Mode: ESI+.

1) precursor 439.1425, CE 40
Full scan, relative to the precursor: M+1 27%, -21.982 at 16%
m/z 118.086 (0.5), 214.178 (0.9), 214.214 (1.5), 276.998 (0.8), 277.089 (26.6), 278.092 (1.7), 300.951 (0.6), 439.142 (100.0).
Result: C15H28NaO13+; most likely C15H28O13 as [M+Na]+. No structure assigned. Likely class: Glycerolipids. This scan alone may not settle the call. tR 1.4 min.
Peak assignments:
- 277.089 C9H18NaO8+ loss of C6H10O5
- 439.142 precursor

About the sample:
Source: Triticum aestivum
MS platform: Thermo Q Exactive HF-X Orbitrap
Sample: material: grain; extract: 80% methanol; strain: Zhoumai 22; method: positive polarity, C18; chromatography: Reversed phase; Thermo Hypersil GOLD C18 (100 x 2.1mm, 1.9um); sample source: wheat grains
Study: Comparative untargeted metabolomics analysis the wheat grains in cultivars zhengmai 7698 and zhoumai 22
